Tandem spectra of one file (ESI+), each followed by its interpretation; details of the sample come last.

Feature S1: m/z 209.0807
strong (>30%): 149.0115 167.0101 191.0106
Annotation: Probably not a sample metabolite as such: calcium adduct ion, CaC5H17N2O4+. A better scan would help confirm this. Confidence 0.73. It comes off at 3.7 min.

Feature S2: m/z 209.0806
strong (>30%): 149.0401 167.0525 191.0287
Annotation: Probably not a sample metabolite as such: calcium adduct ion, CaC5H17N2O4+. A better scan would help confirm this. Confidence 0.68. It comes off at 3.9 min.

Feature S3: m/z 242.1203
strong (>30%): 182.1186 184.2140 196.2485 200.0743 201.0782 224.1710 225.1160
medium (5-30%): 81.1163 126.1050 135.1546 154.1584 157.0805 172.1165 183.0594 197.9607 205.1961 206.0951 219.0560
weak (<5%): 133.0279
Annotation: Losses from the precursor: C3H6 to 200.0743. Fragments with one fitting formula: 154.1584 C10H20N+. No confident formula. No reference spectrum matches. It comes off at 4.3 min.

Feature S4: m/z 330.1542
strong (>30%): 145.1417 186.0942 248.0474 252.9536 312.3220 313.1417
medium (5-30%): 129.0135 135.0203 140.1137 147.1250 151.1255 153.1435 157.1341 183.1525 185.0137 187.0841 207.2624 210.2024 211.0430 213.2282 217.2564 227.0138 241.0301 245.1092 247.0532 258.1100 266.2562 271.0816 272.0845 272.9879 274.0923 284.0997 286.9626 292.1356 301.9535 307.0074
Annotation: Losses from the precursor: C4H8 to 274.0923, C3H9N to 271.0816. Fragments with one fitting formula: 157.1341 C8H17N2O+, 147.1250 C5H15N4O+. No confident formula. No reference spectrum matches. It comes off at 4.8 min.

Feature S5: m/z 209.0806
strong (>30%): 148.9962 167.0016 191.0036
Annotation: Ion formula probably C11H13O4+. A better scan would help confirm this. Much of the strong signal is not assigned to this ion. It comes off at 4.9 min.

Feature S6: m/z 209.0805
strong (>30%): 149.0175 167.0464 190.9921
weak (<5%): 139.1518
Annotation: Ion formula probably C11H13O4+. A better scan would help confirm this. Much of the strong signal is not assigned to this ion. It comes off at 5.5 min.

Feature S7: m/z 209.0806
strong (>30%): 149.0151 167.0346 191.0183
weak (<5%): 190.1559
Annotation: Ion formula probably C11H13O4+. A better scan would help confirm this. Much of the strong signal is not assigned to this ion. It comes off at 5.8 min.

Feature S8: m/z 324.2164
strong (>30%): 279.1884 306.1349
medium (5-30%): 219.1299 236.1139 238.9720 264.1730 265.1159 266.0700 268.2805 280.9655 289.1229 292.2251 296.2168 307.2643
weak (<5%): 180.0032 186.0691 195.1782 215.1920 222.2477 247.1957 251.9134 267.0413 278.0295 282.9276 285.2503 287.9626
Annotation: Ion formula probably C18H30NO4+. Much of the strong signal is not assigned to this ion. It comes off at 6.3 min.

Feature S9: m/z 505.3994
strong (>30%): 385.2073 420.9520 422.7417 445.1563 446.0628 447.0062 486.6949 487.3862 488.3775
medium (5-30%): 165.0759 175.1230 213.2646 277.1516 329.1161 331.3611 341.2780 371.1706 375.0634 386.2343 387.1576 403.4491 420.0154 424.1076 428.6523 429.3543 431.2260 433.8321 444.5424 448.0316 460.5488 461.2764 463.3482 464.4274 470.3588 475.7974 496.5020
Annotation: Composition C30H53N2O4+; not identified further. It comes off at 6.6 min.

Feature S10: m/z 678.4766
strong (>30%): 133.0857 [C6H13O3+] 247.2054 [C17H27O+] 291.2315 [C19H31O2+]
medium (5-30%): 121.0647 [C8H9O+] 131.0700 [C6H11O3+] 147.0805 [C10H11O+] 149.0959 [C10H13O+] 165.0908 [C10H13O2+] 177.1118 [C8H17O4+] 209.1171 [C12H17O3+] 273.2205 [C19H29O+]
weak (<5%): 163.1121 [C11H15O+] 175.0965 191.1066 [C12H15O2+] 335.2574 [C21H35O3+]
Annotation: [M+NH4]+ of C35H64O11; a weak lead is CCCCCCCCCc1ccc(OCCOCCOCCOCCOCCOCCOCCOCCOCCOCCO)cc1 or something close to it. Class: Phenol ethers. Confidence 0.53. It comes off at 6.6 min.
Possible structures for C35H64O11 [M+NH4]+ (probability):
- 34% CCCCCCCCCc1ccc(OCCOCCOCCOCCOCCOCCOCCOCCOCCOCCO)cc1
- 6% CC(C)CC(C)CC(C)c1ccc(OCCOCCOCCOCCOCCOCCOCCOCCOCCOCCO)cc1
- 6% CCC(C)CCC(CC)c1ccc(OCCOCCOCCOCCOCCOCCOCCOCCOCCOCCO)cc1
- 4% CCCCCCC(C)(C)c1ccc(OCCOCCOCCOCCOCCOCCOCCOCCOCCOCCO)cc1
- 3% CC(C)CCCCCCc1ccc(OCCOCCOCCOCCOCCOCCOCCOCCOCCOCCO)cc1
- 47% other

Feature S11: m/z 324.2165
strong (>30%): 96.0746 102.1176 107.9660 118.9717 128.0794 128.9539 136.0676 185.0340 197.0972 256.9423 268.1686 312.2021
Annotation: Ion formula probably C18H30NO4+. It comes off at 6.6 min.

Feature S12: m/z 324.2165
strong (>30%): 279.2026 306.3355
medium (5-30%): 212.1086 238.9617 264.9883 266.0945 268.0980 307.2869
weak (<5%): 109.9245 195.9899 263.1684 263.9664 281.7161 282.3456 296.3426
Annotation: Ion formula probably C18H30NO4+. Much of the strong signal is not assigned to this ion. It comes off at 6.6 min.

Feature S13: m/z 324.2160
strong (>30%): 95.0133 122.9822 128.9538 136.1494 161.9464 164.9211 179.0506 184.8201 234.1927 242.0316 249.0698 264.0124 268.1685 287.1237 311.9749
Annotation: Ion formula probably C18H30NO4+. It comes off at 7.1 min.

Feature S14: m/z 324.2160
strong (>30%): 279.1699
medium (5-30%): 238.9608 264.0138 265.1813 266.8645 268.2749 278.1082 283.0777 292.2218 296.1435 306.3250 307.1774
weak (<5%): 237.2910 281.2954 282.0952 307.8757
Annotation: Ion formula probably C18H30NO4+. Much of the strong signal is not assigned to this ion. It comes off at 7.1 min.

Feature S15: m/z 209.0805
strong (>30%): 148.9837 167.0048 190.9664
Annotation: Ion formula probably C11H13O4+. A better scan would help confirm this. Much of the strong signal is not assigned to this ion. It comes off at 7.6 min.

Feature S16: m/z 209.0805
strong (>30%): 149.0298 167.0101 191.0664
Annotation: Ion formula probably C11H13O4+. Much of the strong signal is not assigned to this ion. It comes off at 7.7 min.

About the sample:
Mass spectrometer: LTQ Velos ETD
Method: LC-MS/MS lipidomics positive mode
Run type: blank
Data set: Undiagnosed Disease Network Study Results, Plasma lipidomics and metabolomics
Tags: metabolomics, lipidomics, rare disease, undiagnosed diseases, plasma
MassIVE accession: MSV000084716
